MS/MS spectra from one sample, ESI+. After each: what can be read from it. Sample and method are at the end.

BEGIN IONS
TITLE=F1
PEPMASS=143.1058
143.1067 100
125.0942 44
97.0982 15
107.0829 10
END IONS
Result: Tentative composition C8H15O2+. A better scan would help confirm this. RT = 84 s

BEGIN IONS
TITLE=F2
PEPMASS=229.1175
183.1116 100 C9H15N2O2+
229.1167 91 C10H17N2O4+ (precursor)
116.0719 13
211.0944 13
169.0819 11
95.0876 9
118.0784 8
100.9882 8
169.1893 8
200.1303 8
167.0655 7
192.1874 7
212.1362 7
149.0288 7
206.0447 7
84.0415 7
210.1641 6
219.8945 2
END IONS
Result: Tentative composition C10H17N2O4+. RT = 84 s

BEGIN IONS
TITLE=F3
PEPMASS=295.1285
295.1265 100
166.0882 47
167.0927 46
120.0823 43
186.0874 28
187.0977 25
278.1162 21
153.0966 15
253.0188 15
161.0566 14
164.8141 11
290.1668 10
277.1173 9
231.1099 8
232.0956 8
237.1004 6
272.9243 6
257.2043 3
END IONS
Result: Ion formula C14H19N2O5+; adduct and structure open. RT = 84 s

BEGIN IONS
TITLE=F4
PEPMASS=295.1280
295.1269 100 C14H19N2O5+ (precursor)
166.0836 69
167.0845 15
237.2319 15
277.1182 14 C14H17N2O4+
213.1850 10
181.0862 9 C10H13O3+
177.1666 8
167.1514 7
271.0989 7
175.0134 7
96.0773 7
157.0043 6
255.2335 6
232.1051 5
254.9044 5
255.0316 5
237.0724 4
121.0790 3
259.1095 3 C14H15N2O3+
END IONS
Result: Likely formula C14H18N2O5 ([M+H]+, ion C14H19N2O5+). Class: Carboxylic acids and derivatives. A better scan would help confirm this. RT = 86 s.
Structure candidates for C14H18N2O5 [M+H]+, most likely first: 30% Glutamylphenylalanine, NC(CCC(=O)NC(Cc1ccccc1)C(=O)O)C(=O)O; 10% 4-amino-4-[(1-carboxy-2-phenylethyl)carbamoyl]butanoic acid, NC(CCC(=O)O)C(=O)NC(Cc1ccccc1)C(=O)O; 4% CC(=O)NC(CO)C(=O)NC(Cc1ccccc1)C(=O)O; 56% none of these

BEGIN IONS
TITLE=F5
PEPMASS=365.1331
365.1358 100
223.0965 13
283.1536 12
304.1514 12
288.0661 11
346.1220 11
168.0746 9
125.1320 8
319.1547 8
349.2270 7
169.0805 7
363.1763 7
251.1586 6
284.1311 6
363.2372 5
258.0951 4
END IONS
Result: Tentative composition C20H22NaO5+. This ion alone may not settle the call. RT = 87 s

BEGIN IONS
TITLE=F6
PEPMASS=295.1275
295.1295 100 C14H19N2O5+ (precursor)
120.0800 84 C8H10N+ phenylalanine immonium
166.0868 63 C9H12NO2+ (*NC(Cc1ccccc1)C(=O)O)
232.0893 49
134.0416 22
172.9973 20
279.1986 19
167.0851 18 C13H11+
139.0489 16 C6H7N2O2+
248.1081 14
96.9209 14
185.0809 13 C9H13O4+
277.1198 12 C14H17N2O4+
253.0003 12
271.0898 11
185.0237 10
186.0948 10
160.0552 10
END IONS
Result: Likely Glutamylphenylalanine, NC(CCC(=O)NC(Cc1ccccc1)C(=O)O)C(=O)O (C14H18N2O5, [M+H]+). RT = 88 s.
Structure candidates for C14H18N2O5 [M+H]+, most likely first: 84% Glutamylphenylalanine, NC(CCC(=O)NC(Cc1ccccc1)C(=O)O)C(=O)O; 16% none of these

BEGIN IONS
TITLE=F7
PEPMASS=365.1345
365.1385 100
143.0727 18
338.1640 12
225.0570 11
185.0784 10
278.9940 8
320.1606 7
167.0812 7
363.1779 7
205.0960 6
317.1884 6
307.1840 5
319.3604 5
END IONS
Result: Tentative composition C20H22NaO5+. This ion alone may not settle the call. RT = 88 s

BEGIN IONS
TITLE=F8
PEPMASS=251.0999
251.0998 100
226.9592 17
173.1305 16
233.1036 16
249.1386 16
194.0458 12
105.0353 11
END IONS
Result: Tentative composition C10H16N2NaO4+. A better scan would help confirm this. RT = 88 s

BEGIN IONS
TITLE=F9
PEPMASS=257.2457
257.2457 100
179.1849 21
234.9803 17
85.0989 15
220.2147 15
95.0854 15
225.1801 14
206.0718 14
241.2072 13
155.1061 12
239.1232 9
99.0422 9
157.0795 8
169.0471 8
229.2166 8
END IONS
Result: Ion formula C16H33O2+; adduct and structure open. A better scan would help confirm this. RT = 88 s

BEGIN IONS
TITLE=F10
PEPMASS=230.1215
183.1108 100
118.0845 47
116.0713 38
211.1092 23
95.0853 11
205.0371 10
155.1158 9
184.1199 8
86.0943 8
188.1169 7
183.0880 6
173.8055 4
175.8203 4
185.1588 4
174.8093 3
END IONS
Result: Ion formula C10H17N2O4+; adduct and structure open. The selected precursor is its M+1 isotope peak. RT = 88 s

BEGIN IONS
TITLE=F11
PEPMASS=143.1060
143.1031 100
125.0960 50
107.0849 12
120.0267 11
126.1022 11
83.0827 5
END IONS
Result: Ranked ion formulas (unconfirmed): C8H15O2+, score 0.88. If right, neutral C8H14O2, [M+H]+. Assuming C8H15O2+: assigned ions: 125.0960 C8H13O+, 107.0849 C8H11+. Mass differences fit H2O to 125.0960, 2 H2O to 107.0849. RT = 89 s

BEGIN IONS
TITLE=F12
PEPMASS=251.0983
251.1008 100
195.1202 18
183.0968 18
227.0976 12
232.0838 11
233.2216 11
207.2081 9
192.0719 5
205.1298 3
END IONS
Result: Tentative composition C10H16N2NaO4+. A better scan would help confirm this. RT = 89 s

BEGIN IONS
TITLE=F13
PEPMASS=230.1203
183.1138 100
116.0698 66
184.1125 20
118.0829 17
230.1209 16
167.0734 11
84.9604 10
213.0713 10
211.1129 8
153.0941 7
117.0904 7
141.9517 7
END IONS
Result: Likely formula C10H16N2O4 ([M+H]+, ion C10H17N2O4+). Class: Carboxylic acids and derivatives. The selected precursor is its M+1 isotope peak. RT = 89 s

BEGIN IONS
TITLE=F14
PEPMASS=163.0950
145.0846 100 C7H13O3+
107.0703 19 C4H11O3+
111.0447 17 C6H7O2+
END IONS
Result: Tentative composition C7H15O4+. RT = 90 s.
Structure candidates for C7H14O4 [M+H]+, most likely first: 41% 1-butyrylglycerol, CCCC(=O)OCC(O)CO; 59% none of these

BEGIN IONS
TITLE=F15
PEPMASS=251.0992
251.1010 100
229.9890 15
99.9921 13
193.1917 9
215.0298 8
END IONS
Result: Tentative composition C10H16N2NaO4+. A better scan would help confirm this. RT = 91 s

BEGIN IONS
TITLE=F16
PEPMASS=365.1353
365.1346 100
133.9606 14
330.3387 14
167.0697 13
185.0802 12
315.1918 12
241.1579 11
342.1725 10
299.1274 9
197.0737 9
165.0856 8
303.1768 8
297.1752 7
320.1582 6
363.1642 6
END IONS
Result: Tentative composition C20H22NaO5+. This ion alone may not settle the call. RT = 91 s

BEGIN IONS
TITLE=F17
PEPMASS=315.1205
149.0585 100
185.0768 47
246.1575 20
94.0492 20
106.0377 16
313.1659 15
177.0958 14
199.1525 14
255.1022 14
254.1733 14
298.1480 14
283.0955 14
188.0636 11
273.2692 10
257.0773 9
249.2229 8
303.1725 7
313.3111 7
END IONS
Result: Ion formula C18H19O5+; adduct and structure open. A better scan would help confirm this. Much of the strong signal is not assigned to this ion. RT = 91 s

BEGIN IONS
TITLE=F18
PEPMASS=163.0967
145.0858 100 C7H13O3+
139.9853 16
163.0949 15 C7H15O4+ (precursor)
75.0388 12
127.0065 11
END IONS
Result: Likely formula C7H14O4 ([M+H]+, ion C7H15O4+). RT = 92 s.
Structure candidates for C7H14O4 [M+H]+, most likely first: 41% 1-butyrylglycerol, CCCC(=O)OCC(O)CO; 59% none of these

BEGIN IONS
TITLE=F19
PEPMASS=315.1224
149.0584 100 C9H9O2+
105.0317 19
99.0752 18
201.0918 17 C13H13O2+
281.0889 14
313.1220 13
252.0904 12
210.0125 11
301.1783 10
227.0927 10 C11H15O5+
227.1731 10
313.1514 10
150.0613 9
279.1944 9
298.1239 9
295.0849 7
185.0798 7 C9H13O4+
203.1830 6
250.9240 5
269.0592 3
END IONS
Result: Likely formula C18H18O5 ([M+H]+, ion C18H19O5+). RT = 92 s.
Structure candidates for C18H18O5 [M+H]+, most likely first: 41% Diethylene glycol dibenzoate, O=C(OCCOCCOC(=O)c1ccccc1)c1ccccc1; 59% none of these

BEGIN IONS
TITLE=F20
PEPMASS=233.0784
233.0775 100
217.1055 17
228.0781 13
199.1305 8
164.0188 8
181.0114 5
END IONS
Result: Tentative composition C11H14NaO4+. A better scan would help confirm this. RT = 93 s

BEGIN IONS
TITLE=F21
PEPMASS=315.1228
149.0588 100 C9H9O2+
185.0727 10
247.0758 10 C17H11O2+
150.0610 10
209.0887 9
253.1006 8
105.0303 7
197.1341 7
165.1302 7
163.0758 7 C10H11O2+
209.0681 7
281.1993 5
296.9929 5
END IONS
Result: Tentatively Diethylene glycol dibenzoate, O=C(OCCOCCOC(=O)c1ccccc1)c1ccccc1 (C18H18O5, [M+H]+). RT = 94 s.
Structure candidates for C18H18O5 [M+H]+, most likely first: 56% Diethylene glycol dibenzoate, O=C(OCCOCCOC(=O)c1ccccc1)c1ccccc1; 44% none of these

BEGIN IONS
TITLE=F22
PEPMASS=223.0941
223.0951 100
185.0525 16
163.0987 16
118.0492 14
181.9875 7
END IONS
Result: Tentative composition C10H16NaO4+. A better scan would help confirm this. RT = 94 s

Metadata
Organism: Homo sapiens
MS platform: maXis
Preparation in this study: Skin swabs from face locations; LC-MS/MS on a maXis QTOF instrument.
Run details: time: day 1, 8 hours after first use; treatment: Colgate facial cleanser; material: facial skin swab
Project: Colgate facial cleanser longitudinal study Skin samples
Tags: Facial cleanser, skin, temporal
